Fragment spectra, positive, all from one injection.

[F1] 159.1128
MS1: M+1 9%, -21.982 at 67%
131.1179:100[C6H15N2O+] 159.1129:28[C7H15N2O2+ precursor] 88.0756:15[C4H10NO+] 55.9343:14 114.9714:14 70.0650:10[C4H8N+] 72.9370:9 135.9454:8 90.9476:6 113.1072:5[C6H13N2+] 96.9608:4 98.0600:4[C5H8NO+] 116.9662:4 84.0807:4 130.9819:4 107.9503:4 72.0443:3 71.9292:3 56.0494:3 73.0283:3 114.0549:3 116.0705:3 93.0366:2 113.0709:2 71.0490:2 141.0658:2 67.0541:2 95.0854:2 87.0916:2
-> Tentatively 4-(2-hydroxyethyl)piperazine-1-carbaldehyde, O=CN1CCN(CCO)CC1 or a related isomer (C7H14N2O2, [M+H]+). RT = 1.5 min Collision energy 35.
Possible structures for C7H14N2O2 [M+H]+ (probability): 4-(2-hydroxyethyl)piperazine-1-carbaldehyde, O=CN1CCN(CCO)CC1 42%; 2-(2-hydroxyethyl)piperazine-1-carbaldehyde, O=CN1CCNCC1CCO 3%; not listed 55%

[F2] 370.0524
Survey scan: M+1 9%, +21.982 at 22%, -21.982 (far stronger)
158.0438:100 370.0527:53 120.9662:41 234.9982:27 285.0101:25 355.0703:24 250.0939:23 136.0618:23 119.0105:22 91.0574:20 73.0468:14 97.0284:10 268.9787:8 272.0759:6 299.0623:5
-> Tentatively adenosine 5'-monophosphate, Nc1ncnc2c1ncn2C1OC(COP(=O)(O)O)C(O)C1O (C10H14N5O7P, [M+Na]+). RT = 1.6 min Collision energy 35.

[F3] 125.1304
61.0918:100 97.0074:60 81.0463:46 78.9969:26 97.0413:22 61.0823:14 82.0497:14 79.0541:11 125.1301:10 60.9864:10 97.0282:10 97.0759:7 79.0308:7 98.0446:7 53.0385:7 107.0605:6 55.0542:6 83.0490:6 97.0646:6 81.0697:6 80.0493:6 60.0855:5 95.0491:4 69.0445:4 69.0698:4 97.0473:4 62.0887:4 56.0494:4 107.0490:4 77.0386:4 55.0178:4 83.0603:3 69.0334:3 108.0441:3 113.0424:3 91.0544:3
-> Small ions: 81.0697 C6H9+. RT = 1.5 min Collision energy 35.

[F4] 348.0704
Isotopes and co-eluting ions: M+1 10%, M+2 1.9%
136.0618:100[C5H6N5+] 137.0648:90 137.0459:52[C5H5N4O+] 137.0590:30 97.0282:11[C5H5O2+] 98.0316:5
-> Tentatively adenosine 5'-monophosphate, Nc1ncnc2c1ncn2C1OC(COP(=O)(O)O)C(O)C1O (C10H14N5O7P, [M+H]+). Class: Purine nucleotides. RT = 1.5 min Collision energy 35.
Possible structures for C10H14N5O7P [M+H]+ (probability): adenosine 5'-monophosphate, Nc1ncnc2c1ncn2C1OC(COP(=O)(O)O)C(O)C1O 58%; 2'-Adenylic acid, Nc1ncnc2c1ncn2C1OC(CO)C(O)C1OP(=O)(O)O 7%; N=c1c2ncn(C3OC(CO)C(O)C3O)c2ncn1P(=O)(O)O 4%; 3'-AMP, Nc1ncnc2c1ncn2C1OC(CO)C(OP(=O)(O)O)C1O 3%; 7-(5-O-phosphono-ribofuranosyl)-7H-purin-2-amine, N=c1nc2ncn(C3OC(COP(=O)(O)O)C(O)C3O)c2c[nH]1 3%; not listed 25%

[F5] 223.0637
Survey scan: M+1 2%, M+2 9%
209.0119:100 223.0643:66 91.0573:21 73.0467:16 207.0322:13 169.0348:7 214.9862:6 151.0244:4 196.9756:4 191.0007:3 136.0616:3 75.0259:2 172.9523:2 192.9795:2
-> Likely metal adduct ion. RT = 1.6 min Collision energy 35.

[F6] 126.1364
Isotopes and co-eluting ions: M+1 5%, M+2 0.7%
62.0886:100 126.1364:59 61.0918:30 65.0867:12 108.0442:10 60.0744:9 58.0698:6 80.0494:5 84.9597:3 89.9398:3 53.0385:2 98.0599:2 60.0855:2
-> No annotation. RT = 1.6 min Collision energy 35.

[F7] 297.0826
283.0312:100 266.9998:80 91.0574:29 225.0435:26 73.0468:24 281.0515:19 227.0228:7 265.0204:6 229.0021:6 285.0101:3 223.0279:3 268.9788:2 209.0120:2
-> Likely siloxane background ion. RT = 1.5 min Collision energy 35.

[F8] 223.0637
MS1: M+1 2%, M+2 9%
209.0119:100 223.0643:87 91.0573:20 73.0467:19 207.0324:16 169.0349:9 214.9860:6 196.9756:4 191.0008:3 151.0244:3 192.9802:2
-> Likely metal adduct ion. RT = 1.5 min Collision energy 35.

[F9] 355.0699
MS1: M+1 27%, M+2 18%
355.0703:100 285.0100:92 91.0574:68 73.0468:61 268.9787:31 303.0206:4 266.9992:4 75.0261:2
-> Likely siloxane background ion. RT = 1.6 min Collision energy 35.

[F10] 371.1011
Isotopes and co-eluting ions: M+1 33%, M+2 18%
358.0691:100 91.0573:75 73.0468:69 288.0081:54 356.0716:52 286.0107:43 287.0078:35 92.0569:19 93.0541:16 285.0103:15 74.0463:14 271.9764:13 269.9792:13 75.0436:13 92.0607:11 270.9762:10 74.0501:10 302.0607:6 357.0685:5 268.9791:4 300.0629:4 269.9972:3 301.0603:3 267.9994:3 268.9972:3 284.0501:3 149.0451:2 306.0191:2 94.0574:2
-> Likely metal adduct ion. RT = 1.6 min Collision energy 35.

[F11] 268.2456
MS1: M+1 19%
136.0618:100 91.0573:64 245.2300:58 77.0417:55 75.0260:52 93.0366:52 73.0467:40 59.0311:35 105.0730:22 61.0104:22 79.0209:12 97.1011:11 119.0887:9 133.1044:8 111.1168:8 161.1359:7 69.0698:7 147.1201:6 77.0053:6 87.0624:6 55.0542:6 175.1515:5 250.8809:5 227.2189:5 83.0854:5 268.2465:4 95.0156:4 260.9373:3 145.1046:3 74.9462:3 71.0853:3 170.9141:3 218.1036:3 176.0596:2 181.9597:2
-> Small ions: 55.0542 C4H7+. RT = 1.5 min Collision energy 35.

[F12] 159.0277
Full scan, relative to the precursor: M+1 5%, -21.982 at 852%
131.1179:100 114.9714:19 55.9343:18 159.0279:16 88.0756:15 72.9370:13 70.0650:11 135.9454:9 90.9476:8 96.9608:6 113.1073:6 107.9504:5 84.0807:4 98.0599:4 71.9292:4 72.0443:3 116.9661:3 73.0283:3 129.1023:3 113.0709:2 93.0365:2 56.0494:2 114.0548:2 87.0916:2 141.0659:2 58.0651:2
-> The ion is C5H4N4NaO+. Another ion of the same compound would help confirm this. Much of the strong signal is not assigned to this ion. RT = 1.6 min Collision energy 35.

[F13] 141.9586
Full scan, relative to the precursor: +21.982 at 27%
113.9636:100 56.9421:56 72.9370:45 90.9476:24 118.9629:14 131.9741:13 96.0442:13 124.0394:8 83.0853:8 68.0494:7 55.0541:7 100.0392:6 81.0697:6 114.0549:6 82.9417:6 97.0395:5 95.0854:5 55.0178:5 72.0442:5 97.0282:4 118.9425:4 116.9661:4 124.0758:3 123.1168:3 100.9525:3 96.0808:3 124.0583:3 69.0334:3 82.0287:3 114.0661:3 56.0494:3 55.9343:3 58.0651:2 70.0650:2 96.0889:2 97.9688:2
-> Reads as iron adduct ion (FeC3H4NO2+). RT = 1.5 min Collision energy 35.

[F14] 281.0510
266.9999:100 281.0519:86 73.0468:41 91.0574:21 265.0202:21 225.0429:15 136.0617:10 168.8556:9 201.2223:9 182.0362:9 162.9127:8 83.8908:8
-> Likely siloxane background ion. RT = 1.5 min Collision energy 35.

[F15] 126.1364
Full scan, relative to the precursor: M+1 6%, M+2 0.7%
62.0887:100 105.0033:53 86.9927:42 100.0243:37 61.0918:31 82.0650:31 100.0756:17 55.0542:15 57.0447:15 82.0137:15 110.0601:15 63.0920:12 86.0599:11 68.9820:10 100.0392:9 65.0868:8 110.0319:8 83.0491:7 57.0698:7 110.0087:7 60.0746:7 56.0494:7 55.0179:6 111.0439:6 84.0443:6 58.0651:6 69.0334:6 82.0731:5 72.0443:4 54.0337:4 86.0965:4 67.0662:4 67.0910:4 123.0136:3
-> No confident match or formula. RT = 1.5 min Collision energy 35.

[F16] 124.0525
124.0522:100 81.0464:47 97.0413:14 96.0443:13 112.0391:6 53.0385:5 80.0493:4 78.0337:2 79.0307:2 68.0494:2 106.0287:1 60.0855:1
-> Neutral losses: HCN to 97.0413, HNCO to 81.0464. Small ions: 53.0385 C4H5+. RT = 1.5 min Collision energy 35.

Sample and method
Source: Homo sapiens
Instrument: Thermo Orbitrap Fusion Lumos Tribrid
Method: reversed-phase positive mode
Material: pre-infusion CD19 CAR-T cells
Clinical group: leukemia
Run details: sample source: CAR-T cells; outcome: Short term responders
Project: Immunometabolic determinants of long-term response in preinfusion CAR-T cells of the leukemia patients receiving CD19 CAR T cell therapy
